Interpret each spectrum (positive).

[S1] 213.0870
213.087	45	C9H13N2O4+ precursor
141.066	71	C6H9N2O2+
79.811	5
73.029	100	C3H5O2+
61.708	4
57.387	5
ID: C9H13N2O4+; most likely C9H12N2O4 as [M+H]+. No structure assigned. (p = 0.84). RT 729 s.
Structure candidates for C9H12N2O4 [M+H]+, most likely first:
- 3-[3-(2-carboxyethyl)imidazol-3-ium-1-yl]propanoic acid, O=C([O-])CC[n+]1ccn(CCC(=O)O)c1, p=15%
- not listed, p=85%

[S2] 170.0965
170.096	100	C12H12N+ precursor
114.128	9
93.058	13	C6H7N+•
92.050	15	C6H6N+
87.903	3
68.091	2
63.054	3
ID: Ion formula C12H12N+; adduct and structure open. A better scan would help confirm this. (p = 0.98). RT 730 s.

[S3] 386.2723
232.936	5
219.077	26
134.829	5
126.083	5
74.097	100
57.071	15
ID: Low-mass fragments fit 74.097 C4H12N+. Tentative formulas, best first: C21H40NO3S+ 0.43. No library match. RT 731 s.

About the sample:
Source given for the study: environmental samples
Mass spectrometer: Q Exactive
Sample: time: start (T0); setting: shipboard incubation experiment; depth: 5m; material: seawater dissolved organic matter (PPL extract); method: LC-MS/MS positive mode, Q Exactive
Dataset: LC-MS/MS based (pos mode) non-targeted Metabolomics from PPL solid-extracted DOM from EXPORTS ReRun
